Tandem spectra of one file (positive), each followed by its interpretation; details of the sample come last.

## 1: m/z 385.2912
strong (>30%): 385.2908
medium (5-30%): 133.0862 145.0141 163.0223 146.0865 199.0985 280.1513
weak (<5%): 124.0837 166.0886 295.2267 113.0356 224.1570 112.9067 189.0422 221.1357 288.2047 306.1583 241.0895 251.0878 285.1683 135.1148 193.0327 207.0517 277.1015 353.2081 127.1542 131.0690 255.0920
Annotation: Ion formula C20H42NaO5+; adduct and structure open. Another ion of the same compound would help confirm this. Observed at 6.7 min.

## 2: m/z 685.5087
strong (>30%): 685.5098 [C35H73O12+ precursor] 177.1103 [C8H17O4+] 503.3044 [C22H47O12+] 133.0851 [C6H13O3+] 221.1362 [C10H21O5+]
medium (5-30%): 315.2876 [C19H39O3+] 271.2631 [C17H35O2+] 309.1928 161.1166 [C8H17O3+] 353.2188 [C16H33O8+] 265.1639 [C12H25O6+] 397.2365 [C18H37O9+] 504.3115 283.1711 [C12H27O7+] 131.0711 [C6H11O3+] 178.1147 223.1491 [C17H19+] 359.3168 [C21H43O4+] 183.2100 [C13H27+] 219.1258 421.3498 [C23H49O6+] 184.2145 597.4522 [C31H65O10+ (loss of C4H8O2)] 111.1169 [C8H15+] 117.0896 [C6H13O2+] 227.2348 [C15H31O+] 641.4837 [C33H69O11+ (loss of C2H4O)] 175.0976 [C8H15O4+]
Annotation: Best ion formula, uncertain: C35H73O12+. Observed at 6.7 min.
Structure candidates for C35H72O12 [M+H]+, most likely first: CCCCCCCCCCCCCOCCOCCOCCOCCOCCOCCOCCOCCOCCOCCOCCO (41%) | not listed (59%)

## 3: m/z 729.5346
strong (>30%): 729.5334 [C37H77O13+ precursor] 133.0835 [C6H13O3+] 177.1110 [C8H17O4+]
medium (5-30%): 221.1378 [C10H21O5+] 547.3337 [C24H51O13+] 315.2947 265.1624 [C12H25O6+] 271.2604 [C17H35O2+] 117.0916 [C6H13O2+] 725.4650 309.1865 353.2169 [C16H33O8+] 503.3052 [C22H47O12+] 175.0926 183.2182 641.4684 685.5190 441.2715 [C20H41O10+] 310.1904 272.2643 161.1162 [C8H17O3+] 403.3353 [C23H47O5+] 222.1391 283.1688 [C19H23O2+] 726.4496 485.2900 [C22H45O11+] 219.1193 [C10H19O5+] 397.2364
Annotation: Best ion formula, uncertain: C37H77O13+. Observed at 6.7 min.
Structure candidates for C37H76O13 [M+H]+, most likely first: CCCCCCCCCCCCCOCCOCCOCCOCCOCCOCCOCCOCCOCCOCCOCCOCCO (14%) | CC(C)CCCCCCCCCCOCCOCCOCCOCCOCCOCCOCCOCCOCCOCCOCCOCCO (5%) | CCCCCCCC(CCCCC)OCCOCCOCCOCCOCCOCCOCCOCCOCCOCCOCCOCCO (5%) | CCCCCCCCCCCCCC(O)COCCOCCOCCOCCOCCOCCOCCOCCOCCOCCOCCO (5%) | CCCCCCC(CCCCC)COCCOCCOCCOCCOCCOCCOCCOCCOCCOCCOCCOCCO (3%) | not listed (68%)

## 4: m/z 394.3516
strong (>30%): 195.1222 [C8H19O5+] 377.3254 [C21H45O5+ (loss of NH3)]
medium (5-30%): 378.3299 133.0847 151.0946 [C6H15O4+] 196.1264 177.1105
weak (<5%): 178.1142 141.1635 [C10H21+] 145.0846 [C7H13O3+] 201.1451 127.1477 152.1008 271.2629 325.1998 394.3495 [C21H48NO5+ precursor] 168.1112 107.0680 118.0748 107.0843 242.1093 197.1273 276.2815 303.2225 377.3832 113.1279 265.0565 328.1853
Annotation: Best ion formula, uncertain: C21H48NO5+. Likely class: Organooxygen compounds. Observed at 6.7 min.
Structure candidates for C21H44O5 [M+NH4]+, most likely first: 2-[2-[2-(2-tridecoxyethoxy)ethoxy]ethoxy]ethanol, CCCCCCCCCCCCCOCCOCCOCCOCCO (11%) | not listed (89%)

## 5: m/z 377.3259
strong (>30%): 195.1220 [C8H19O5+] 133.0848
medium (5-30%): 377.3255 [C21H45O5+ precursor] 177.1106 151.0947 [C6H15O4+] 196.1256 134.0902
weak (<5%): 127.1479 [C9H19+] 150.0612 197.1294 183.2093 113.1316 107.0690 141.1631 227.2354 271.2582
Annotation: Tentatively 2-[2-[2-(2-tridecoxyethoxy)ethoxy]ethoxy]ethanol, CCCCCCCCCCCCCOCCOCCOCCOCCO or a related isomer (C21H44O5, [M+H]+). Likely class: Organooxygen compounds. Observed at 6.8 min.
Structure candidates for C21H44O5 [M+H]+, most likely first: 2-[2-[2-(2-tridecoxyethoxy)ethoxy]ethoxy]ethanol, CCCCCCCCCCCCCOCCOCCOCCOCCO (55%) | not listed (45%)

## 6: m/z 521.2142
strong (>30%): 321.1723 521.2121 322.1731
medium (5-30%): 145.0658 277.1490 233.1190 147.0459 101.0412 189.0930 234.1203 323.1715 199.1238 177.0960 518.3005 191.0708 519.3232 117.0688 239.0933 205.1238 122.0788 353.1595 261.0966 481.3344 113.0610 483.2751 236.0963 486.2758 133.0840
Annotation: Best ion formula, uncertain: C28H34NaO8+. Another ion of the same compound would help confirm this. Observed at 6.8 min.

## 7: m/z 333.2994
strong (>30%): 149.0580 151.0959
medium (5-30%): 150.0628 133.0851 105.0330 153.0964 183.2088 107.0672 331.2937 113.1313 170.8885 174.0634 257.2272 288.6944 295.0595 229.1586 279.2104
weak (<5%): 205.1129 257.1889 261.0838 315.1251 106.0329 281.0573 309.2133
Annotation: Ion formula C19H41O4+; adduct and structure open. This scan alone may not settle the call. Much of the strong signal is not assigned to this ion. Observed at 6.8 min.

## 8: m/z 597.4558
strong (>30%): 597.4567 [C31H65O10+ precursor] 177.1106 [C8H17O4+] 415.2522 [C18H39O10+] 133.0853 [C6H13O3+] 221.1363 [C10H21O5+] 183.2101 [C13H27+] 271.2616 [C17H35O2+]
medium (5-30%): 315.2865 [C19H39O3+] 371.2295 [C16H35O9+] 416.2513 327.2035 127.1442 265.1646 [C12H25O6+] 353.2082 223.1451 [C17H19+] 553.4278 [C29H61O9+ (loss of C2H4O)] 117.0894 [C6H13O2+] 283.1729 [C12H27O7+] 125.1297 309.1938 134.0885 161.1188 227.2323 465.3789 [C25H53O7+] 421.3488 [C23H49O6+] 509.4047 [C27H57O8+ (loss of C4H8O2)] 595.3184 316.2910
Annotation: C31H65O10+; most likely C31H64O10 as [M+H]+. No structure assigned. Likely class: Organooxygen compounds. Observed at 6.8 min.
Structure candidates for C31H64O10 [M+H]+, most likely first: CCCCCCCCCCCCCOCCOCCOCCOCCOCCOCCOCCOCCOCCO (18%) | CC(C)CCCCCCCCCCOCCOCCOCCOCCOCCOCCOCCOCCOCCO (5%) | CCCCCCCCCCC(C)COCCOCCOCCOCCOCCOCCOCCOCCOCCO (3%) | not listed (74%)

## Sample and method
Organism or sample type: Homo sapiens
MS platform: maXis
Sample: material: skin swab
Study: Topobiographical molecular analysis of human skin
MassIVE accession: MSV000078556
